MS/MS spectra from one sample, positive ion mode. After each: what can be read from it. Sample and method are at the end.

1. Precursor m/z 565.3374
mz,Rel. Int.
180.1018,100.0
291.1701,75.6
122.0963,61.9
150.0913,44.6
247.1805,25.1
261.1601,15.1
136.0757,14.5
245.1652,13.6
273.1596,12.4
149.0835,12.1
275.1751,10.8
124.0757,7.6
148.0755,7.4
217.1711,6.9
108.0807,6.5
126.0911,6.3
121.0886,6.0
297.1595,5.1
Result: Best ion formula, uncertain: C32H45N4O5+. Elutes at 5.1 min.
Peak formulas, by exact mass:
  297.1595 C18H21N2O2+
  291.1701 C16H23N2O3+
  275.1751 C16H23N2O2+
  273.1596 C16H21N2O2+
  261.1601 C15H21N2O2+
  247.1805 C15H23N2O+
  245.1652 C15H21N2O+
  180.1018 C10H14NO2+
  150.0913 C9H12NO+
  149.0835 C9H11NO+•
  148.0755 C9H10NO+
  136.0757 C8H10NO+
  126.0911 C7H12NO+
  124.0757 C7H10NO+
  122.0963 C8H12N+
  108.0807 C7H10N+

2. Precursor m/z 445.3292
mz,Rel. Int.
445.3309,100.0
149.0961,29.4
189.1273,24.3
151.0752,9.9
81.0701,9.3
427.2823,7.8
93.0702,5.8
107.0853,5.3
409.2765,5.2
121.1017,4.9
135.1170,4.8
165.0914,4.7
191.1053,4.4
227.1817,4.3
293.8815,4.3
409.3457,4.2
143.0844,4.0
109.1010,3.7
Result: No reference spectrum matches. Candidate ion formulas, none certain: C26H46NaO4+, score 0.08. By mass alone: 165.0914 C10H13O2+, 149.0961 C10H13O+, 135.1170 C10H15+, 121.1017 C9H13+, 109.1010 C8H13+, 107.0853 C8H11+, 93.0702 C7H9+, 81.0701 C6H9+. Elutes at 5.2 min.

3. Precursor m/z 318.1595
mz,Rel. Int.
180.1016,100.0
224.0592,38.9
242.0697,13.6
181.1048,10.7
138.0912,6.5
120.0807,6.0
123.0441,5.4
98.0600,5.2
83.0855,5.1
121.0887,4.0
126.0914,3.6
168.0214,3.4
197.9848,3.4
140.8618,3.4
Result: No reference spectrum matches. Formula: undetermined. By mass alone: 138.0912 C8H12NO+, 123.0441 C7H7O2+, 120.0807 C8H10N+, 98.0600 C5H8NO+, 83.0855 C6H11+. Elutes at 5.3 min.

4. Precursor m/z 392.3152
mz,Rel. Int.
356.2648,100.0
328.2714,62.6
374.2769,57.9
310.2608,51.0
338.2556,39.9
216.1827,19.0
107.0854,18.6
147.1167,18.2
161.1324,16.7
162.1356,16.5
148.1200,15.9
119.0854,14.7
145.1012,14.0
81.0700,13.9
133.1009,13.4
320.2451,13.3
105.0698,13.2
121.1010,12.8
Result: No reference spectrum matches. Formula: undetermined. By mass alone: 161.1324 C12H17+, 147.1167 C11H15+, 145.1012 C11H13+, 133.1009 C10H13+, 121.1010 C9H13+, 119.0854 C9H11+, 107.0854 C8H11+, 105.0698 C8H9+, 81.0700 C6H9+. Elutes at 5.5 min.

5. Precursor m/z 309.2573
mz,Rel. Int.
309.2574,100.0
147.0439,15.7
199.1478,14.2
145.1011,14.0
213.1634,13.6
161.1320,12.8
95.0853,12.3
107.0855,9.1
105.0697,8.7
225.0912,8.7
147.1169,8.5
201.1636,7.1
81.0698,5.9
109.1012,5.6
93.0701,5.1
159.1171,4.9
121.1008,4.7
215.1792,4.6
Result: Best ion formula, uncertain: C23H33+. Another ion of the same compound would help confirm this. Elutes at 5.5 min.
Peak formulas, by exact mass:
  309.2574 precursor
  215.1792 C16H23+ (C7H10 lost)
  213.1634 C16H21+ (C7H12 lost)
  201.1636 C15H21+
  199.1478 C15H19+
  161.1320 C12H17+
  159.1171 C12H15+
  147.1169 C11H15+
  145.1011 C11H13+
  121.1008 C9H13+
  109.1012 C8H13+
  107.0855 C8H11+
  105.0697 C8H9+
  95.0853 C7H11+
  93.0701 C7H9+
  81.0698 C6H9+

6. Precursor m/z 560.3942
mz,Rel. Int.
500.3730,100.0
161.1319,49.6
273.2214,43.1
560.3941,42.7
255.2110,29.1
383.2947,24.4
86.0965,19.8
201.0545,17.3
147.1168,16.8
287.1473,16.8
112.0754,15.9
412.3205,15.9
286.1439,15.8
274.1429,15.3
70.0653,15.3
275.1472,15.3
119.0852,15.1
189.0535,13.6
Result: Likely formula C33H53NO6 ([M+H]+, ion C33H54NO6+). Elutes at 5.6 min.
Peak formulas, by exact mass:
  560.3941 precursor
  500.3730 C31H50NO4+ (C2H4O2 lost)
  412.3205 C27H42NO2+
  383.2947 C26H39O2+
  286.1439 C17H20NO3+
  274.1429 C16H20NO3+
  273.2214 C19H29O+
  255.2110 C19H27+
  201.0545 C12H9O3+
  189.0535 C11H9O3+
  161.1319 C12H17+
  147.1168 C11H15+
  119.0852 C9H11+
  112.0754 C6H10NO+
  86.0965 C5H12N+
  70.0653 C4H8N+

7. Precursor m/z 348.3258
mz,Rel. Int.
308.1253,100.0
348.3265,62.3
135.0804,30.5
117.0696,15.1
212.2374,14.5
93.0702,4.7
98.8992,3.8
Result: Best ion formula, uncertain: C23H42NO+. This scan alone may not settle the call. Elutes at 5.7 min.

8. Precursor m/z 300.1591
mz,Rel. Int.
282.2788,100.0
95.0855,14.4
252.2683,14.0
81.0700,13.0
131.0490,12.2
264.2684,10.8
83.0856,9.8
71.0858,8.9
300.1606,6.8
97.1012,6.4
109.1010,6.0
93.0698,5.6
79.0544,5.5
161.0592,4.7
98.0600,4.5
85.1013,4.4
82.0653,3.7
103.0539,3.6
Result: Best ion formula, uncertain: C18H22NO3+. The call may need more than this one scan. Some main peaks are unassigned, so the spectrum may be mixed. Elutes at 5.8 min.

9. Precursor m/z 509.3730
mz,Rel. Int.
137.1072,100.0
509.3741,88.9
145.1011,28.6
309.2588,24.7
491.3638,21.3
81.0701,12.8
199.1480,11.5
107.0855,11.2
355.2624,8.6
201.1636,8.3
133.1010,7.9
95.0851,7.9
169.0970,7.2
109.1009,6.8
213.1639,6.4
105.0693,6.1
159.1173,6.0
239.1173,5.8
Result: Best ion formula, uncertain: C32H49N2O3+. Elutes at 5.8 min.
Peak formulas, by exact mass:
  509.3741 precursor
  491.3638 C32H47N2O2+ (H2O lost)
  355.2624 C24H35O2+
  239.1173 C15H15N2O+
  213.1639 C16H21+
  201.1636 C15H21+
  199.1480 C15H19+
  169.0970 C8H13N2O2+
  159.1173 C12H15+
  145.1011 C11H13+
  137.1072 C8H13N2+
  133.1010 C10H13+
  109.1009 C8H13+
  107.0855 C8H11+
  105.0693 C8H9+
  95.0851 C7H11+
  81.0701 C6H9+

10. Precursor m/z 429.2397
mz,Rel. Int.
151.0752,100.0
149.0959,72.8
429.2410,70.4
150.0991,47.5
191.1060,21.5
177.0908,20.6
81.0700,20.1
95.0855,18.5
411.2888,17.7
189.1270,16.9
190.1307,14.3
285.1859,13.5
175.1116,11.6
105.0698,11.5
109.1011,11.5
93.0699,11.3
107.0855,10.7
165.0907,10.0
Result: Tentatively 12-Ketolithocholic acid, CC(CCC(=O)O)C1CCC2C3CCC4CC(O)CCC4(C)C3CC(=O)C12C (C24H38O4, [M+K]+). Another ion of the same compound would help confirm this. Elutes at 5.9 min.
Peak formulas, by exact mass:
  429.2410 precursor
  191.1060 C12H15O2+
  189.1270 C13H17O+
  177.0908 C11H13O2+
  175.1116 C12H15O+
  165.0907 C10H13O2+
  151.0752 C9H11O2+
  149.0959 C10H13O+
  109.1011 C8H13+
  107.0855 C8H11+
  105.0698 C8H9+
  95.0855 C7H11+
  93.0699 C7H9+
  81.0700 C6H9+

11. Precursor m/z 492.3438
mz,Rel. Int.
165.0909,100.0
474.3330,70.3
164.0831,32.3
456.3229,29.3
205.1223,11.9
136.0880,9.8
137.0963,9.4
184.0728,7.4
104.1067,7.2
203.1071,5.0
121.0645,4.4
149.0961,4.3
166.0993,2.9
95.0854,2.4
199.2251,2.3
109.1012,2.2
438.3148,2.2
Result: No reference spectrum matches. Candidate ion formulas, none certain: C27H46N3O5+, score 0.74. The first would be C27H45N3O5 as [M+H]+. If C27H46N3O5+: main product ions: 474.3330 C27H44N3O4+, 456.3229 C27H42N3O3+, 205.1223 C13H17O2+, 203.1071 C13H15O2+, 165.0909 C10H13O2+, 149.0961 C10H13O+, 137.0963 C9H13O+, 121.0645 C8H9O+, 104.1067 C5H14NO+. Losses from the precursor: H2O to 474.3330, 2 H2O to 456.3229. Elutes at 5.9 min.

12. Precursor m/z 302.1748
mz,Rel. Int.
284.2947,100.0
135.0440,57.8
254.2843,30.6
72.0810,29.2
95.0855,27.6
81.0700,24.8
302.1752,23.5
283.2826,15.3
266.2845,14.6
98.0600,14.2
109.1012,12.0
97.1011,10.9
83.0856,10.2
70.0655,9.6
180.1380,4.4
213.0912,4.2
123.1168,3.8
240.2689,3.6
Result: Best ion formula, uncertain: C18H24NO3+. Elutes at 6.0 min.
Possible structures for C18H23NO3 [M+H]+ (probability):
  Piperamide-C7:1, O=C(CCCCC=Cc1ccc2c(c1)OCO2)N1CCCC1, p=23%
  O=C(C=CCCCCc1ccc2c(c1)OCO2)N1CCCC1, p=4%
  something else, p=73%
Peak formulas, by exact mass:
  302.1752 precursor
  213.0912 C14H13O2+ (C4H11NO lost)
  180.1380 C11H18NO+
  135.0440 C8H7O2+
  109.1012 C8H13+
  98.0600 C5H8NO+
  97.1011 C7H13+
  95.0855 C7H11+
  83.0856 C6H11+
  81.0700 C6H9+
  72.0810 C4H10N+
  70.0655 C4H8N+

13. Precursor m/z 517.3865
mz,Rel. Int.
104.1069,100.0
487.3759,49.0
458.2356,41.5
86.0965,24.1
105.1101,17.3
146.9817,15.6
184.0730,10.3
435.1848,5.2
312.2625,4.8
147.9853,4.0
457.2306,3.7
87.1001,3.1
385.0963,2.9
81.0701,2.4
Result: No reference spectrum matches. Formula: undetermined. Losses from the precursor: CH2O to 487.3759. By mass alone: 104.1069 C5H14NO+, 86.0965 C5H12N+. Possible markers: 104.1069 (choline). Elutes at 6.1 min.

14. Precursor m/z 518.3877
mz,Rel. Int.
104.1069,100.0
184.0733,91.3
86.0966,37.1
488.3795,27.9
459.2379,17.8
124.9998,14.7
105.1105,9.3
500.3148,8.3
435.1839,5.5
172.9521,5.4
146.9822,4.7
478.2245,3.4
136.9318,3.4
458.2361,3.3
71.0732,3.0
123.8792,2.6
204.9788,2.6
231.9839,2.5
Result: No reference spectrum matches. Formula: undetermined. By mass alone: 104.1069 C5H14NO+, 86.0966 C5H12N+. Possible markers: 104.1069 (choline). Elutes at 6.1 min.

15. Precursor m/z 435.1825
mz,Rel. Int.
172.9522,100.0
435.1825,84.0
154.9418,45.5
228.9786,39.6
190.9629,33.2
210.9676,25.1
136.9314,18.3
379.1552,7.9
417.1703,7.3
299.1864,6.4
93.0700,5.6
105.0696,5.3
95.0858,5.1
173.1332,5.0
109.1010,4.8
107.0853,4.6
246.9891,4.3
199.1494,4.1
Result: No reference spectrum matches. Formula: undetermined. By mass alone: 105.0696 C8H9+, 95.0858 C7H11+, 93.0700 C7H9+. Elutes at 6.1 min.

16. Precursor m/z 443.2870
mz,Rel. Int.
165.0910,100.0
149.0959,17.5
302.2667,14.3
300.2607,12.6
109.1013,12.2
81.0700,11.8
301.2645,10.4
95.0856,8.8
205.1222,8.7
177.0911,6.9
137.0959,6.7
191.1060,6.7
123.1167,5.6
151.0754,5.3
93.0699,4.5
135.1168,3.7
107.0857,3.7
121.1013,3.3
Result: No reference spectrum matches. Candidate ion formulas, none certain: C21H39N4O6+, score 0.10. Losses from the precursor: C2H8NO4P to 302.2667. By mass alone: 165.0910 C10H13O2+, 151.0754 C9H11O2+, 149.0959 C10H13O+, 137.0959 C9H13O+, 123.1167 C9H15+, 109.1013 C8H13+, 95.0856 C7H11+, 81.0700 C6H9+. Elutes at 6.1 min.

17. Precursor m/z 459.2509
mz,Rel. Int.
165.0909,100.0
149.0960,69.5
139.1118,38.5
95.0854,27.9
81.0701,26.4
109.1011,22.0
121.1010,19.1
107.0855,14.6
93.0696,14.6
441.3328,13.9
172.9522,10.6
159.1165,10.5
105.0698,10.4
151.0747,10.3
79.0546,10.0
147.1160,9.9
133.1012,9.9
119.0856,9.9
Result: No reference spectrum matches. Candidate ion formulas, none certain: C23H40O7P+, score 0.69; C28H36NaO4+, score 0.09. The first would be C23H39O7P as [M+H]+. If C23H40O7P+: assigned ions: 165.0909 C10H13O2+, 159.1165 C12H15+, 151.0747 C9H11O2+, 149.0960 C10H13O+, 147.1160 C11H15+, 139.1118 C9H15O+, 133.1012 C10H13+, 121.1010 C9H13+, 119.0856 C9H11+, 109.1011 C8H13+, 107.0855 C8H11+, 105.0698 C8H9+, 95.0854 C7H11+, 93.0696 C7H9+, 81.0701 C6H9+, 79.0546 C6H7+. Elutes at 6.1 min.

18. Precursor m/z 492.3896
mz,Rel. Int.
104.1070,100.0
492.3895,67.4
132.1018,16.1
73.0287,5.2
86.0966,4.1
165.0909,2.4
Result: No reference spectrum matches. Candidate ion formulas, none certain: C26H54NO7+, score 0.89. By mass alone: 132.1018 C6H14NO2+, 104.1070 C5H14NO+, 73.0287 C3H5O2+. Possible markers: 104.1070 (choline). Elutes at 6.2 min.

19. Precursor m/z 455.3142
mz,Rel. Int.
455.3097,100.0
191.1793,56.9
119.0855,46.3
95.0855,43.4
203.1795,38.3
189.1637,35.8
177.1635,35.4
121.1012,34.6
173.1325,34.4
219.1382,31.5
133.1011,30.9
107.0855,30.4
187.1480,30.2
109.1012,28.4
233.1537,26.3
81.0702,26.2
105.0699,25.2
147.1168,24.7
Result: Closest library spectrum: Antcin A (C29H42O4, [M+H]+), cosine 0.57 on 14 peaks; too weak to name it. Candidate ion formulas, none certain: C29H43O4+, score 0.66. If C29H43O4+: fragments: 233.1537 C15H21O2+, 219.1382 C14H19O2+, 203.1795 C15H23+, 191.1793 C14H23+, 189.1637 C14H21+, 187.1480 C14H19+, 177.1635 C13H21+, 173.1325 C13H17+, 147.1168 C11H15+, 133.1011 C10H13+, 121.1012 C9H13+, 119.0855 C9H11+, 109.1012 C8H13+, 107.0855 C8H11+, 105.0699 C8H9+, 95.0855 C7H11+, 81.0702 C6H9+. Elutes at 6.2 min.

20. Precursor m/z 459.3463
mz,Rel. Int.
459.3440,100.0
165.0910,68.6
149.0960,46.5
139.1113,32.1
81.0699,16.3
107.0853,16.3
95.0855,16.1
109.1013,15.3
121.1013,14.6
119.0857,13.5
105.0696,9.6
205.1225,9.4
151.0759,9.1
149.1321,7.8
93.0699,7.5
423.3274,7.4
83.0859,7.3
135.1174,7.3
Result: Best ion formula, uncertain: C29H47O4+. Likely class: Prenol lipids. Elutes at 6.2 min.
Peak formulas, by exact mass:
  459.3440 precursor
  205.1225 C13H17O2+
  165.0910 C10H13O2+
  151.0759 C9H11O2+
  149.1321 C11H17+
  149.0960 C10H13O+
  139.1113 C9H15O+
  135.1174 C10H15+
  121.1013 C9H13+
  119.0857 C9H11+
  109.1013 C8H13+
  107.0853 C8H11+
  105.0696 C8H9+
  95.0855 C7H11+
  93.0699 C7H9+
  83.0859 C6H11+
  81.0699 C6H9+

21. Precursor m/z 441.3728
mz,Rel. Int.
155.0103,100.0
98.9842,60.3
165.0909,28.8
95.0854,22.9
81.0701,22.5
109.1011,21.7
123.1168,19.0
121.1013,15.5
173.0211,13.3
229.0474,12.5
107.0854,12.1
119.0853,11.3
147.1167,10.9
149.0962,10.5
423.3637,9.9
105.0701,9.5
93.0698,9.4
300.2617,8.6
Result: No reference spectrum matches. Formula: undetermined. By mass alone: 149.0962 C10H13O+, 147.1167 C11H15+, 123.1168 C9H15+, 121.1013 C9H13+, 119.0853 C9H11+, 109.1011 C8H13+, 107.0854 C8H11+, 105.0701 C8H9+, 95.0854 C7H11+, 93.0698 C7H9+, 81.0701 C6H9+. Elutes at 6.3 min.

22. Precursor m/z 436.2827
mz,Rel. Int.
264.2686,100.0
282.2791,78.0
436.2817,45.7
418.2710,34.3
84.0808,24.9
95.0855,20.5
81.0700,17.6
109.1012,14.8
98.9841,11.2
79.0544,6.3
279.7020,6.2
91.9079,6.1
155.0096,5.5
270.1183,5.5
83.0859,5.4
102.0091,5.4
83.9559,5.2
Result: Tentatively the lipid LPE O-16:2 (C21H42NO6P, [M+H]+). Elutes at 6.3 min.
Peak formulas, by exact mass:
  436.2817 precursor
  418.2710 C21H41NO5P+ (H2O lost)
  282.2791 C18H36NO+
  264.2686 C18H34N+
  155.0096 C3H8O5P+
  109.1012 C8H13+
  98.9841 H4O4P+
  95.0855 C7H11+
  84.0808 C5H10N+
  83.0859 C6H11+
  81.0700 C6H9+
  79.0544 C6H7+

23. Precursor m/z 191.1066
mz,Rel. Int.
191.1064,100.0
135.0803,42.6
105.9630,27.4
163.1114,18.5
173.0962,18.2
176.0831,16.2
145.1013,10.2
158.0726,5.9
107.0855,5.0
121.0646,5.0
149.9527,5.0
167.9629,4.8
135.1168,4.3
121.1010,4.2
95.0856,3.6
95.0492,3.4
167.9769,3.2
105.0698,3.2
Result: Likely formula C12H14O2 ([M+H]+, ion C12H15O2+). Elutes at 6.3 min.
Peak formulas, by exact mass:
  191.1064 precursor
  176.0831 C11H12O2+•
  173.0962 C12H13O+ (H2O lost)
  163.1114 C11H15O+ (CO lost)
  158.0726 C11H10O+•
  145.1013 C11H13+ (CH2O2 lost)
  135.1168 C10H15+ (C2O2 lost)
  135.0803 C9H11O+ (C3H4O lost)
  121.1010 C9H13+ (C3H2O2 lost)
  121.0646 C8H9O+ (C4H6O lost)
  107.0855 C8H11+ (C4H4O2 lost)
  105.0698 C8H9+ (C4H6O2 lost)
  95.0856 C7H11+ (C5H4O2 lost)
  95.0492 C6H7O+ (C6H8O lost)

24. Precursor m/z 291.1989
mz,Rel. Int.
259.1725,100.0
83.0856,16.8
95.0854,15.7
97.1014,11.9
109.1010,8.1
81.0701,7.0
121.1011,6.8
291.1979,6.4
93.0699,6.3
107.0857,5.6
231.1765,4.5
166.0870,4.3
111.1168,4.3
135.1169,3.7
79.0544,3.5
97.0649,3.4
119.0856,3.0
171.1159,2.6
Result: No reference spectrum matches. Candidate ion formulas, none certain: C15H31O3S+, score 0.61. The first would be C15H30O3S as [M+H]+. If C15H31O3S+: peaks explained: 259.1725 C14H27O2S+, 121.1011 C9H13+, 111.1168 C8H15+, 109.1010 C8H13+, 107.0857 C8H11+, 97.1014 C7H13+, 95.0854 C7H11+, 93.0699 C7H9+, 83.0856 C6H11+, 81.0701 C6H9+. Losses from the precursor: CH4O to 259.1725. Elutes at 6.3 min.

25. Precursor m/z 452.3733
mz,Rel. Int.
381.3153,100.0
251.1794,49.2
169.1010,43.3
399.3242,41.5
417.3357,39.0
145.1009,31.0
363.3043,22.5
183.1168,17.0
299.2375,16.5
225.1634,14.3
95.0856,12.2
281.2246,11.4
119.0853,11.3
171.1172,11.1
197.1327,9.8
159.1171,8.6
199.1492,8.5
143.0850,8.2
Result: Likely formula C27H46O4 ([M+NH4]+, ion C27H50NO4+). Likely class: Steroids and steroid derivatives. Elutes at 6.4 min.
Possible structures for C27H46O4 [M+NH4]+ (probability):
  CC(CO)CCCC(C)C1CCC2C3C(O)C=C4CC(O)CCC4(C)C3CC(O)C12C, p=8%
  5-Cholestene-3beta,7alpha,12alpha,25-tetrol, CC(CCCC(C)(C)O)C1CCC2C3C(O)C=C4CC(O)CCC4(C)C3CC(O)C12C, p=5%
  something else, p=87%
Peak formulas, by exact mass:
  417.3357 C27H45O3+ (H2O + NH3 lost)
  399.3242 C27H43O2+ (2 H2O + NH3 lost)
  381.3153 C27H41O+ (H9NO3 lost)
  363.3043 C27H39+ (H11NO4 lost)
  225.1634 C17H21+
  197.1327 C15H17+
  183.1168 C14H15+
  171.1172 C13H15+
  169.1010 C13H13+
  159.1171 C12H15+
  145.1009 C11H13+
  143.0850 C11H11+
  119.0853 C9H11+
  95.0856 C7H11+

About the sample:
The study covers: Homo sapiens, Solanum lycopersicum
Acquired on: Q Exactive
Sample metadata: group: mixture percent fecal 1_fecal 2_tomato_serum: 0_75_0_25; extract: 70/30 methanol/water, SPE; material: mixture of extracts; method: C18-polar chromatography, positive mode, Q Exactive
Dataset: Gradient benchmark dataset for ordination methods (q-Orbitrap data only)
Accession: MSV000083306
